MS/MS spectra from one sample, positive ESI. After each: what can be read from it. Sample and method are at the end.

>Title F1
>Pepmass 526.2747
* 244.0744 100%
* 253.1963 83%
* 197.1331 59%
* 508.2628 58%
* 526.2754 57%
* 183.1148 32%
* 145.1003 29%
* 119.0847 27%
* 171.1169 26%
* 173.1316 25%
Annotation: Mass differences fit H2O to 508.2628. By mass alone: 171.1169 C13H15+. Retention time: 313 s.

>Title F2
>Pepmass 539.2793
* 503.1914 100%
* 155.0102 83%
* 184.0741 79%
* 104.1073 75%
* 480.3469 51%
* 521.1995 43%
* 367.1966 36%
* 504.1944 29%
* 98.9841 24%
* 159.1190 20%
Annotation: By mass alone: 104.1073 C5H14NO+. Retention time: 416 s.

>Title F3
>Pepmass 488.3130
* 429.2393 100% "C20H39NaO6P+ loss of C3H9N"
* 104.1072 22% "C5H14NO+"
* 430.2421 19%
* 488.3086 8% "precursor"
* 184.0733 5%
* 146.9819 5% "C2H5NaO4P+"
* 431.2471 4%
Annotation: Likely the lipid LPC O-15:1 (C23H48NO6P, [M+Na]+). (p = 0.79). Retention time: 394 s.

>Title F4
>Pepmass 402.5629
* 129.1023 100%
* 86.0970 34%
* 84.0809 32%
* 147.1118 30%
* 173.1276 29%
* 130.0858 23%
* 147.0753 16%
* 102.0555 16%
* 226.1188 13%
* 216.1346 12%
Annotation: By mass alone: 147.1118 C6H15N2O2+, 147.0753 C5H11N2O3+, 102.0555 C4H8NO2+, 86.0970 C5H12N+, 84.0809 C5H10N+. Retention time: 194 s.

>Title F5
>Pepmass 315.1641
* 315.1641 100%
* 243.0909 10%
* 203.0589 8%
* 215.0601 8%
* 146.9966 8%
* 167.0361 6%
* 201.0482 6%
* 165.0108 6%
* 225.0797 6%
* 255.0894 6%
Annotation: Best ion formula, uncertain: C19H24ClN2+. Retention time: 472 s.

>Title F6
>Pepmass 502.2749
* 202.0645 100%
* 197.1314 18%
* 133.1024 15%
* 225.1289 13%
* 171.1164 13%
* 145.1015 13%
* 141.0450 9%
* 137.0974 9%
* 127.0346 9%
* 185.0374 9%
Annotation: By mass alone: 171.1164 C13H15+, 145.1015 C11H13+, 133.1024 C10H13+. Retention time: 270 s.

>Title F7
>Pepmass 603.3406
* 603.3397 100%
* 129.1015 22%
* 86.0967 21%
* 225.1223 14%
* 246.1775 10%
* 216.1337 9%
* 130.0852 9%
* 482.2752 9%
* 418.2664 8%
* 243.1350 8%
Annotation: By mass alone: 86.0967 C5H12N+. Retention time: 192 s.

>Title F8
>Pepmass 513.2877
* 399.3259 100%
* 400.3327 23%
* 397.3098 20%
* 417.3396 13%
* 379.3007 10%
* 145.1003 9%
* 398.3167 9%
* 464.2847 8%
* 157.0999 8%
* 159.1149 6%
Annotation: Best ion formula, uncertain: C27H45O7S+. This ion alone may not settle the call. Some main peaks are unassigned, so the spectrum may be mixed. Retention time: 324 s.

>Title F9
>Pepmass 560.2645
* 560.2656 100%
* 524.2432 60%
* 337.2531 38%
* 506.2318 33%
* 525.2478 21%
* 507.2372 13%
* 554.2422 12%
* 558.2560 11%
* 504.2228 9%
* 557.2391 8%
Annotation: Mass differences fit 2 H2O to 524.2432, 3 H2O to 506.2318. Retention time: 297 s.

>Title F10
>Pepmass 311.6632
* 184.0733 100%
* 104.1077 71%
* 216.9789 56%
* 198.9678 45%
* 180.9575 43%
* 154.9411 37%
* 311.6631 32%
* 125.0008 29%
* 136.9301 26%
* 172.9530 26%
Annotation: By mass alone: 104.1077 C5H14NO+. Retention time: 407 s.

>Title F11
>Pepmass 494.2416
* 159.0915 100% "C10H11N2+"
* 259.1076 58% "C14H15N2O3+"
* 120.0800 37% "C8H10N+"
* 191.1182 24% "C11H15N2O+"
* 276.1357 16%
* 144.0808 16% "C10H10N+"
* 160.0947 14%
* 132.0816 11% "C9H10N+"
* 260.1114 8%
* 130.0654 8% "C9H8N+"
Annotation: C26H32N5O5+; most likely C26H31N5O5 as [M+H]+. No structure assigned. (p = 0.82). Retention time: 241 s.
Candidates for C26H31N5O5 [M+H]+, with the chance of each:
- CC(NC(=O)C(Cc1c[nH]c2ccccc12)NC(=O)C(C)NC(=O)C(N)Cc1ccccc1)C(=O)O (in silico): 0.06
- CC(N)C(=O)NC(Cc1ccccc1)C(=O)NC(Cc1c[nH]c2ccccc12)C(=O)NC(C)C(=O)O (in silico): 0.04
- not listed: 0.90

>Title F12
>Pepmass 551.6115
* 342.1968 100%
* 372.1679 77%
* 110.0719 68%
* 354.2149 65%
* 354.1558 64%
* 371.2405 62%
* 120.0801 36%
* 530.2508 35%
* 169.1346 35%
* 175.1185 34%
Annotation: By mass alone: 169.1346 C9H17N2O+, 120.0801 C8H10N+. Retention time: 240 s.

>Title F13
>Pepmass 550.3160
* 184.0726 100% "C5H15NO4P+"
* 365.3055 64% "C23H41O3+ loss of C3H8NO6P"
* 366.3064 22%
* 378.3006 12% "C23H40NO3+ loss of C3H9O6P"
* 173.0196 11%
* 489.2959 9% "C25H46O7P+ loss of CH3NO2"
* 548.3870 9%
* 509.2662 8%
* 185.0783 8%
* 155.0082 8%
Annotation: A weak lead: LPS 20:2, C26H48NO9P, [M+H]+. (p = 0.59). Retention time: 435 s.

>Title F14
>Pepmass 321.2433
* 303.2333 100% "C20H31O2+ loss of H2O"
* 275.2381 96% "C19H31O+ loss of CH2O2"
* 135.1165 59% "C10H15+ loss of C10H18O3"
* 163.1123 49% "C11H15O+ loss of C9H18O2"
* 151.1122 45% "C10H15O+ loss of C10H18O2"
* 109.1012 26% "C8H13+"
* 133.1021 20% "C10H13+ loss of C10H20O3"
* 304.2350 19%
* 149.0956 17% "C10H13O+ loss of C10H20O2"
* 137.0943 17%
Annotation: [M+H]+ of C20H32O3; a weak lead is 12,15-Epoxy-13,14-dimethyloctadeca-12,14,16-trienoic acid, CC=Cc1oc(CCCCCCCCCCC(=O)O)c(C)c1C or something close to it. (p = 0.55). Retention time: 367 s.
Candidates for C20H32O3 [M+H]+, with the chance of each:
- 12,15-Epoxy-13,14-dimethyloctadeca-12,14,16-trienoic acid, CC=Cc1oc(CCCCCCCCCCC(=O)O)c(C)c1C: 0.55
- 6-Oxocativic acid, CC1=CC(=O)C2C(C)(C)CCCC2(C)C1CCC(C)CC(=O)O: 0.06
- not listed: 0.39

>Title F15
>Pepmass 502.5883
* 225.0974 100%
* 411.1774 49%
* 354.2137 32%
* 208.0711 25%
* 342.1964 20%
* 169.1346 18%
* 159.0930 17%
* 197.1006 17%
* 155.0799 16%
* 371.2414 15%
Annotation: By mass alone: 169.1346 C9H17N2O+. Retention time: 231 s.

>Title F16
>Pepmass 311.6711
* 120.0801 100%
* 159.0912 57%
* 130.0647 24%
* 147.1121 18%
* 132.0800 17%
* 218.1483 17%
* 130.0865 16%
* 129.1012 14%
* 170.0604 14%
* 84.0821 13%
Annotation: No confident match or formula. Retention time: 217 s.

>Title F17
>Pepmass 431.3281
* 130.0866 100% "C6H12NO2+"
* 147.1111 49%
* 129.1025 48% "C6H13N2O+"
* 84.0820 47%
* 431.3256 28% "precursor"
* 119.0862 23% "C9H11+"
* 131.0854 22% "C10H11+"
* 107.0848 12% "C8H11+"
* 135.0817 10%
* 159.1168 8% "C12H15+"
Annotation: A weak lead: FA 20:5 amide of lysine, C26H42N2O3, [M+H]+. (p = 0.68). Retention time: 381 s.

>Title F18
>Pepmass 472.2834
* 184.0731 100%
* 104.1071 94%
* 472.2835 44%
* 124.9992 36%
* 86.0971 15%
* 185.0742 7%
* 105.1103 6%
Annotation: By mass alone: 104.1071 C5H14NO+, 86.0971 C5H12N+. Retention time: 344 s.

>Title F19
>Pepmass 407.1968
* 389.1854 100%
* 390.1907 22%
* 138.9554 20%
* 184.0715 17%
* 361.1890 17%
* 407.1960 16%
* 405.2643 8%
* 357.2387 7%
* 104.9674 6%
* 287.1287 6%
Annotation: Mass differences fit H2O to 389.1854, CH2O2 to 361.1890. Ranked ion formulas (unconfirmed): C16H31N4O6S+ (score 0.10, explains 67%). Retention time: 434 s.

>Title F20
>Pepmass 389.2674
* 371.2576 100% "C24H35O3+ loss of H2O"
* 372.2573 19%
* 389.2680 13% "precursor"
* 303.1865 12%
* 373.2047 8%
* 122.9806 7%
* 371.2096 7%
* 349.2751 7%
* 143.0856 7% "C11H11+"
* 179.1420 6% "C12H19O+"
Annotation: Best ion formula, uncertain: C24H37O4+. The call may need more than this one scan. (p = 0.55). Retention time: 465 s.

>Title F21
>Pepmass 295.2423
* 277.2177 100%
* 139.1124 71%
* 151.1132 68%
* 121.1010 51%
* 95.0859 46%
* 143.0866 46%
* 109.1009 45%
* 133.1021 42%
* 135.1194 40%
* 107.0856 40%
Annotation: By mass alone: 143.0866 C11H11+, 133.1021 C10H13+, 121.1010 C9H13+, 109.1009 C8H13+, 107.0856 C8H11+, 95.0859 C7H11+. Retention time: 482 s.

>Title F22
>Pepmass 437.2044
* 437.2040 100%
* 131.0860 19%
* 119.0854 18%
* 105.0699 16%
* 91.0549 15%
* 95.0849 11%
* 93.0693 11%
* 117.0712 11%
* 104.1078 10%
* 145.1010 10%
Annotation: By mass alone: 145.1010 C11H13+, 131.0860 C10H11+, 119.0854 C9H11+, 105.0699 C8H9+, 104.1078 C5H14NO+, 95.0849 C7H11+, 93.0693 C7H9+, 91.0549 C7H7+. Retention time: 357 s.

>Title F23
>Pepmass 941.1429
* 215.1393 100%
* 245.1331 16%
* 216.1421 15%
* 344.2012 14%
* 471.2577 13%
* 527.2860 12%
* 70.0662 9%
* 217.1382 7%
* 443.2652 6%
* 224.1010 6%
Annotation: By mass alone: 70.0662 C4H8N+. Retention time: 276 s.

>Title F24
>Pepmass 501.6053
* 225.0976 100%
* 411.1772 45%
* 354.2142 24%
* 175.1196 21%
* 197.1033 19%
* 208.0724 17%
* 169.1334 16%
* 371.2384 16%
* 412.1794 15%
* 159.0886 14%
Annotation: No confident match or formula. Retention time: 229 s.

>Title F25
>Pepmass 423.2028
* 188.0701 100% "C11H10NO2+"
* 120.0805 94% "C8H10N+"
* 191.1177 35% "C11H15N2O+"
* 146.0600 26% "C9H8NO+"
* 159.0918 20% "C10H11N2+"
* 205.0977 18% "C11H13N2O2+"
* 189.0743 14%
* 121.0833 10%
* 352.1647 5% "C20H22N3O3+ loss of C3H5NO"
* 219.1120 5% "C12H15N2O2+"
Annotation: [M+H]+ of C23H26N4O4; probably Sevadicin, CC(NC(=O)C(N)Cc1ccccc1)C(=O)NC(Cc1c[nH]c2ccccc12)C(=O)O or a near isomer. (p = 0.71). Retention time: 245 s.
Candidates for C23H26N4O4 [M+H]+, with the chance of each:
- Sevadicin, CC(NC(=O)C(N)Cc1ccccc1)C(=O)NC(Cc1c[nH]c2ccccc12)C(=O)O: 0.71
- not listed: 0.29

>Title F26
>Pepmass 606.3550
* 547.2807 100% "C28H45NaO7P+ loss of C3H9N"
* 548.2844 32%
* 104.1071 19% "C5H14NO+"
* 606.3549 9% "precursor"
* 549.2883 6%
* 503.2534 6% "C26H41NaO6P+ loss of C5H13NO"
Annotation: A weak lead: LPC 23:5, C31H54NO7P, [M+Na]+. This ion alone may not settle the call. (p = 0.86). Retention time: 407 s.

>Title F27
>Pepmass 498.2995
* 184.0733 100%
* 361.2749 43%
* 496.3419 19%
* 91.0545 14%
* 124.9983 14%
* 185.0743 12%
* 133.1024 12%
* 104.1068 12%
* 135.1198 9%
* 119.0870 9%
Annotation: By mass alone: 104.1068 C5H14NO+, 91.0545 C7H7+. Retention time: 402 s.

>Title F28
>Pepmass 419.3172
* 145.1022 100% "C11H13+"
* 131.0854 96% "C10H11+"
* 105.0696 59% "C8H9+"
* 173.1320 56% "C13H17+"
* 143.0865 54% "C11H11+"
* 133.1018 53% "C10H13+"
* 157.1011 51% "C12H13+"
* 117.0697 51% "C9H9+"
* 119.0858 50% "C9H11+"
* 171.1159 50% "C13H15+"
Annotation: Best ion formula, uncertain: C26H43O4+. (p = 0.88). Retention time: 482 s.

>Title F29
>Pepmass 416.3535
* 357.2780 100% "C24H37O2+ loss of C3H9N"
* 416.3530 67% "precursor"
* 126.0212 22%
* 358.2831 19%
* 131.0867 17% "C10H11+"
* 105.0705 13% "C8H9+"
* 91.0547 13% "C7H7+"
* 119.0854 13% "C9H11+"
* 93.0693 13% "C7H9+"
* 81.0698 11% "C6H9+"
Annotation: C27H46NO2+; most likely C27H46NO2 as [M]+. No structure assigned. (p = 0.84). Retention time: 454 s.

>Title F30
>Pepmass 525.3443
* 525.3444 100% "precursor"
* 241.1292 72% "C9H21O7+"
* 170.0926 35%
* 197.1399 16%
* 224.1039 12% "C12H16O4+•"
* 242.1325 9%
* 126.1026 9%
* 109.0764 8%
* 153.0653 7%
* 481.3553 6% "C28H49O6+ loss of CO2"
Annotation: Best ion formula, uncertain: C29H49O8+. This scan alone may not settle the call. (p = 0.70). Retention time: 377 s.
Candidates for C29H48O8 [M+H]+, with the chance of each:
- CC(CCO)C1CCC2C3CCC4CC(OC5OC(C(=O)O)C(O)C(O)C5O)CCC4(C)C3CCC12C (in silico): 0.08
- CC(CCOC1OC(C(=O)O)C(O)C(O)C1O)C1CCC2C3CCC4CC(O)CCC4(C)C3CCC12C (in silico): 0.03
- not listed: 0.89

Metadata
Source given for the study: food metagenome
MS platform: maXis
Study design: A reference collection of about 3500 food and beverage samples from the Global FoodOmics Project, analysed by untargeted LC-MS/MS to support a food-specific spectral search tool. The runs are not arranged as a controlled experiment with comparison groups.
Sample metadata: extract: ethanol; material: food and beverage; method: C18 RP-UHPLC, Bruker maXis Impact Q-TOF, positive mode LC-MS/MS
Project: Global Foodomics dataset 3500
MassIVE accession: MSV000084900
